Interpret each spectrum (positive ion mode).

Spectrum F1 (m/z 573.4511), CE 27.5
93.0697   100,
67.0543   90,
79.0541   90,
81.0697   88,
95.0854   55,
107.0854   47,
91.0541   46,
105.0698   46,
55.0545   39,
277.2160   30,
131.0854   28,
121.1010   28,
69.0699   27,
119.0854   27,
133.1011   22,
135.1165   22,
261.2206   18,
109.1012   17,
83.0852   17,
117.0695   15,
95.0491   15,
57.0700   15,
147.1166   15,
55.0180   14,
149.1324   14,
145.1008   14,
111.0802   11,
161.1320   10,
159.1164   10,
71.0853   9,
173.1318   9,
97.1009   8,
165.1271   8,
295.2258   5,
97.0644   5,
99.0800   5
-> Tentative composition C34H62NaO5+. The call may need more than this one scan.
Peak assignments: 295.2258 = C18H31O3+ | 277.2160 = C18H29O2+ | 261.2206 = C18H29O+ | 173.1318 = C13H17+ | 165.1271 = C11H17O+ | 161.1320 = C12H17+ | 159.1164 = C12H15+ | 149.1324 = C11H17+ | 147.1166 = C11H15+ | 145.1008 = C11H13+ | 135.1165 = C10H15+ | 133.1011 = C10H13+ | 131.0854 = C10H11+ | 121.1010 = C9H13+ | 119.0854 = C9H11+ | 117.0695 = C9H9+ | 111.0802 = C7H11O+ | 109.1012 = C8H13+ | 107.0854 = C8H11+ | 105.0698 = C8H9+ | 99.0800 = C6H11O+ | 97.1009 = C7H13+ | 97.0644 = C6H9O+ | 95.0854 = C7H11+ | 95.0491 = C6H7O+ | 93.0697 = C7H9+ | 91.0541 = C7H7+ | 83.0852 = C6H11+ | 81.0697 = C6H9+ | 79.0541 = C6H7+ | 71.0853 = C5H11+ | 69.0699 = C5H9+ | 67.0543 = C5H7+ | 57.0700 = C4H9+ | 55.0545 = C4H7+ | 55.0180 = C3H3O+

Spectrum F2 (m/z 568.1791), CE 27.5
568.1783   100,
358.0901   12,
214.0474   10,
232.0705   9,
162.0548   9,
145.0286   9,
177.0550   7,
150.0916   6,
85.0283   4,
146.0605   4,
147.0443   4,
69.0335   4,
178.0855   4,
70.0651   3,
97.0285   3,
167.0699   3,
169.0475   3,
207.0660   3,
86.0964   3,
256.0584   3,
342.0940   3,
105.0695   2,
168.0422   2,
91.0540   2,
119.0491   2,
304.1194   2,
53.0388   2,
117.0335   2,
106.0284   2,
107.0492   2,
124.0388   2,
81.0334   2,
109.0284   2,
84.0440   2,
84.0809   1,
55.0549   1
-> Fragments with one fitting formula: 150.0916 C9H12NO+, 124.0388 C6H6NO2+, 109.0284 C6H5O2+, 107.0492 C7H7O+, 105.0695 C8H9+, 97.0285 C5H5O2+, 91.0540 C7H7+, 86.0964 C5H12N+, 85.0283 C4H5O2+, 84.0809 C5H10N+, 84.0440 C4H6NO+, 81.0334 C5H5O+, 70.0651 C4H8N+, 69.0335 C4H5O+, 53.0388 C4H5+. Formula: undetermined. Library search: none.

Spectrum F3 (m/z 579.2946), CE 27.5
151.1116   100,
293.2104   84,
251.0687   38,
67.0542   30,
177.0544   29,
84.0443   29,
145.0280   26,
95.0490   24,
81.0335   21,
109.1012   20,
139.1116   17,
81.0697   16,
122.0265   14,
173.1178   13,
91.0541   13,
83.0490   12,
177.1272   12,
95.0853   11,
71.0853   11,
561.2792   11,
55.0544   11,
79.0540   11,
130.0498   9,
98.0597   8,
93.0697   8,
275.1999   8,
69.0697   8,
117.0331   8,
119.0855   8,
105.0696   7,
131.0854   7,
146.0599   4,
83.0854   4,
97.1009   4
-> Fragments with one fitting formula: 151.1116 C10H15O+, 139.1116 C9H15O+, 131.0854 C10H11+, 130.0498 C5H8NO3+, 119.0855 C9H11+, 109.1012 C8H13+, 105.0696 C8H9+, 98.0597 C5H8NO+, 95.0853 C7H11+, 95.0490 C6H7O+, 93.0697 C7H9+, 91.0541 C7H7+, 84.0443 C4H6NO+, 83.0490 C5H7O+, 81.0697 C6H9+, 81.0335 C5H5O+, 79.0540 C6H7+, 71.0853 C5H11+, 69.0697 C5H9+, 67.0542 C5H7+, 55.0544 C4H7+. Formula: undetermined. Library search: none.

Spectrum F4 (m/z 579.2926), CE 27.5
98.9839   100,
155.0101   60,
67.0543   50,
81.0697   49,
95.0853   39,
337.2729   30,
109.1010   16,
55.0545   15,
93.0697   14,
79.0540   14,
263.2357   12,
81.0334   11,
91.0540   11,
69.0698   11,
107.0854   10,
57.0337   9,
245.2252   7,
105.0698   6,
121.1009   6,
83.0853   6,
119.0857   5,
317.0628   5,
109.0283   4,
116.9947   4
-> Ranked ion formulas (unconfirmed): C27H48O11P+ 0.73; C32H44NaO8+ 0.24. If right, neutral C27H47O11P, [M+H]+. If C27H48O11P+: main product ions: 337.2729 C21H37O3+, 317.0628 C9H18O10P+, 263.2357 C18H31O+, 245.2252 C18H29+, 155.0101 C3H8O5P+, 121.1009 C9H13+, 119.0857 C9H11+, 109.1010 C8H13+, 109.0283 C6H5O2+, 107.0854 C8H11+, 105.0698 C8H9+, 98.9839 H4O4P+, 95.0853 C7H11+, 93.0697 C7H9+, 91.0540 C7H7+, 83.0853 C6H11+, 81.0697 C6H9+, 81.0334 C5H5O+, 79.0540 C6H7+, 69.0698 C5H9+, 67.0543 C5H7+, 57.0337 C3H5O+, 55.0545 C4H7+. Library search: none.

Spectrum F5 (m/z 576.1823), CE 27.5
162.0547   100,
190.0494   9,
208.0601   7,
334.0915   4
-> Ranked ion formulas (unconfirmed): C26H30N3O12+ 0.67. If right, neutral C26H29N3O12, [M+H]+. If C26H30N3O12+: fragment formulas: 334.0915 C16H16NO7+, 208.0601 C10H10NO4+, 190.0494 C10H8NO3+, 162.0547 C9H8NO2+. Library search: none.

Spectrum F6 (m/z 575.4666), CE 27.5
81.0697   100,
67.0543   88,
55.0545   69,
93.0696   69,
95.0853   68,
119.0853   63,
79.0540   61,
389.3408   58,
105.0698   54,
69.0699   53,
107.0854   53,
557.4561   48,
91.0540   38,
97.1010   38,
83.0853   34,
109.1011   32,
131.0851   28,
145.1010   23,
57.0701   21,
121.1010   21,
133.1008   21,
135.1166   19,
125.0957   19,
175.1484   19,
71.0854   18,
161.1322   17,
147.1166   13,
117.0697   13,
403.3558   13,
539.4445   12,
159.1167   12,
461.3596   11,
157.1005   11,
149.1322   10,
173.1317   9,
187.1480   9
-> Tentative composition C36H63O5+. Class: Glycerolipids.
Peak assignments: 557.4561 = C36H61O4+ (H2O lost) | 539.4445 = C36H59O3+ (2 H2O lost) | 403.3558 = C27H47O2+ | 389.3408 = C26H45O2+ | 187.1480 = C14H19+ | 175.1484 = C13H19+ | 173.1317 = C13H17+ | 161.1322 = C12H17+ | 159.1167 = C12H15+ | 157.1005 = C12H13+ | 149.1322 = C11H17+ | 147.1166 = C11H15+ | 145.1010 = C11H13+ | 135.1166 = C10H15+ | 133.1008 = C10H13+ | 131.0851 = C10H11+ | 125.0957 = C8H13O+ | 121.1010 = C9H13+ | 119.0853 = C9H11+ | 117.0697 = C9H9+ | 109.1011 = C8H13+ | 107.0854 = C8H11+ | 105.0698 = C8H9+ | 97.1010 = C7H13+ | 95.0853 = C7H11+ | 93.0696 = C7H9+ | 91.0540 = C7H7+ | 83.0853 = C6H11+ | 81.0697 = C6H9+ | 79.0540 = C6H7+ | 71.0854 = C5H11+ | 69.0699 = C5H9+ | 67.0543 = C5H7+ | 57.0701 = C4H9+ | 55.0545 = C4H7+

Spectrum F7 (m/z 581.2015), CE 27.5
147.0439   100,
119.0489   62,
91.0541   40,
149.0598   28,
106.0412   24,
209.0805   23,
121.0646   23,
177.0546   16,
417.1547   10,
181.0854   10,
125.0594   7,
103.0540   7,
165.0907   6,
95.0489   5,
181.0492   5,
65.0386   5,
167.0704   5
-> Tentative composition C31H33O11+.
Peak assignments: 417.1547 = C22H25O8+ | 209.0805 = C11H13O4+ | 181.0854 = C10H13O3+ | 181.0492 = C9H9O4+ | 177.0546 = C10H9O3+ | 167.0704 = C9H11O3+ | 165.0907 = C10H13O2+ | 149.0598 = C9H9O2+ | 147.0439 = C9H7O2+ | 125.0594 = C7H9O2+ | 121.0646 = C8H9O+ | 119.0489 = C8H7O+ | 106.0412 = C7H6O+• | 103.0540 = C8H7+ | 95.0489 = C6H7O+ | 91.0541 = C7H7+ | 65.0386 = C5H5+

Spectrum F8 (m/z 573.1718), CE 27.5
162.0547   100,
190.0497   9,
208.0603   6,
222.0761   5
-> Ranked ion formulas (unconfirmed): C27H29N2O12+ 0.26. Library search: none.

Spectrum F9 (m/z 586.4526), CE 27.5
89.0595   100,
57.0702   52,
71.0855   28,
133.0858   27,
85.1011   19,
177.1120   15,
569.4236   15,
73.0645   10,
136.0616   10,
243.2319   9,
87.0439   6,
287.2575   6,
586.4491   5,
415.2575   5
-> Tentatively CCCCCCCCCCCOCCOCCOCCOCCOCCOCCOCCOCCOCCO or a related isomer (C29H60O10, [M+NH4]+). Class: Organooxygen compounds.
Chance of each structure for C29H60O10 [M+NH4]+: 61% CCCCCCCCCCCOCCOCCOCCOCCOCCOCCOCCOCCOCCO | 39% not listed
Peak assignments: 586.4491 = C29H64NO10+ (precursor) | 569.4236 = C29H61O10+ (NH3 lost) | 287.2575 = C17H35O3+ | 243.2319 = C15H31O2+ | 177.1120 = C8H17O4+ | 133.0858 = C6H13O3+ | 89.0595 = C4H9O2+ | 87.0439 = C4H7O2+ | 85.1011 = C6H13+ | 73.0645 = C4H9O+ | 71.0855 = C5H11+ | 57.0702 = C4H9+

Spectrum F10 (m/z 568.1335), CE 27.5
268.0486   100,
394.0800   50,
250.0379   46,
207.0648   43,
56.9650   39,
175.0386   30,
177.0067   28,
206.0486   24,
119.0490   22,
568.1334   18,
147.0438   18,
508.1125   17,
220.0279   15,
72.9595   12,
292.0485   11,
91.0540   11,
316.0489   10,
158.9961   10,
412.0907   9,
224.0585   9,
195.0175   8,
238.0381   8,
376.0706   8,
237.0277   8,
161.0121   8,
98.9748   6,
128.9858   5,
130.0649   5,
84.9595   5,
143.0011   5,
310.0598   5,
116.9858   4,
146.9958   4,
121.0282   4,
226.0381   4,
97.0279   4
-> Neutral losses: C2H4O2 to 508.1125. Fragments with one fitting formula: 91.0540 C7H7+. Formula: undetermined. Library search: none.

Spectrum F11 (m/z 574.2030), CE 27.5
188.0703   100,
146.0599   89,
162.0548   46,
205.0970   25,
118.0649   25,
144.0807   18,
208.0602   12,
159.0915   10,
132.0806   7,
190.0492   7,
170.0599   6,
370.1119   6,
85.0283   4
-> Fragments with one fitting formula: 159.0915 C10H11N2+, 144.0807 C10H10N+, 132.0806 C9H10N+, 118.0649 C8H8N+. Ranked ion formulas (unconfirmed): C27H32N3O11+ 0.23. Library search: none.

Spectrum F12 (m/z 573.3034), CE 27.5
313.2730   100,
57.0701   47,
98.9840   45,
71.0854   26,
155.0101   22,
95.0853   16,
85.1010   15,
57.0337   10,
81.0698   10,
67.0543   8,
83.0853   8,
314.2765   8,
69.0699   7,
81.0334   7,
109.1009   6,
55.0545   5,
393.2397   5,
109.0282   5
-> Likely the lipid LPI 16:0 (C25H49O12P, [M+H]+).
Peak assignments: 393.2397 = C19H38O6P+ | 313.2730 = C19H37O3+ | 155.0101 = C3H8O5P+ | 109.1009 = C8H13+ | 109.0282 = C6H5O2+ | 98.9840 = H4O4P+ | 95.0853 = C7H11+ | 85.1010 = C6H13+ | 83.0853 = C6H11+ | 81.0698 = C6H9+ | 81.0334 = C5H5O+ | 71.0854 = C5H11+ | 69.0699 = C5H9+ | 67.0543 = C5H7+ | 57.0701 = C4H9+ | 57.0337 = C3H5O+ | 55.0545 = C4H7+

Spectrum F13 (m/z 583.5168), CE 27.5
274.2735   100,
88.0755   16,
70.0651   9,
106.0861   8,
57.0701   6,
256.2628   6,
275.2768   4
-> Fragments with one fitting formula: 106.0861 C4H12NO2+, 88.0755 C4H10NO+, 70.0651 C4H8N+, 57.0701 C4H9+. Ranked ion formulas (unconfirmed): C33H67N4O4+ 0.08. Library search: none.

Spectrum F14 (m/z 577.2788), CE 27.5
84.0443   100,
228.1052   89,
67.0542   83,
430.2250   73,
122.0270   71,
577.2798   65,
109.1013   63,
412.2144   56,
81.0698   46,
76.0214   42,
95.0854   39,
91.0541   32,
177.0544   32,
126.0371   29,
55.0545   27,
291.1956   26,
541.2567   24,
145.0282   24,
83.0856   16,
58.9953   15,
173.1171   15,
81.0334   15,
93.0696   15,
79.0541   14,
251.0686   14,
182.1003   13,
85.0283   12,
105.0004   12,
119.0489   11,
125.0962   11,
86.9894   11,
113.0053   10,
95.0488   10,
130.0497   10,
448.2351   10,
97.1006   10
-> Neutral losses: 2 H2O to 541.2567, C5H7NO3 to 448.2351. Fragments with one fitting formula: 173.1171 C9H17O3+, 130.0497 C5H8NO3+, 125.0962 C8H13O+, 109.1013 C8H13+, 97.1006 C7H13+, 95.0854 C7H11+, 95.0488 C6H7O+, 93.0696 C7H9+, 91.0541 C7H7+, 85.0283 C4H5O2+, 84.0443 C4H6NO+, 83.0856 C6H11+, 81.0698 C6H9+, 81.0334 C5H5O+, 79.0541 C6H7+, 67.0542 C5H7+, 55.0545 C4H7+. Ranked ion formulas (unconfirmed): C26H45N2O10S+ 0.08. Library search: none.

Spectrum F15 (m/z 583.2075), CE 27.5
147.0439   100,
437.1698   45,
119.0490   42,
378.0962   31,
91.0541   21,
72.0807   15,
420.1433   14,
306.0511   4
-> Tentative composition C33H31N2O8+.
Peak assignments: 437.1698 = C24H25N2O6+ | 420.1433 = C24H22NO6+ | 378.0962 = C21H16NO6+ | 147.0439 = C9H7O2+ | 119.0490 = C8H7O+ | 91.0541 = C7H7+ | 72.0807 = C4H10N+

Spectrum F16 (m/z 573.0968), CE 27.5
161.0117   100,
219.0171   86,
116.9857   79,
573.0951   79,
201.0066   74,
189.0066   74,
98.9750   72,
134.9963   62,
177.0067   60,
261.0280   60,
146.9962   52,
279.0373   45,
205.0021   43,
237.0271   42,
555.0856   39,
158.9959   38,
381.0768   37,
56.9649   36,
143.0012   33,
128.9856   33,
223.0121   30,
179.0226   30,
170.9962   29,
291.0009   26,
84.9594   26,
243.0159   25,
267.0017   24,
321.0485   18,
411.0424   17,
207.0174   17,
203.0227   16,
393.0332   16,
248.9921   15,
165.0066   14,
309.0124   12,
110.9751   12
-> Neutral losses: H2O to 555.0856, C6H10O5 to 411.0424, C6H12O6 to 393.0332, C12H20O10 to 248.9921. Formula: undetermined. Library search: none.

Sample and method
Source given for the study: Zea mays
MS platform: Q Exactive
Data set: Reference metabolome of Zea mays, several tissues, redundant spectra removed
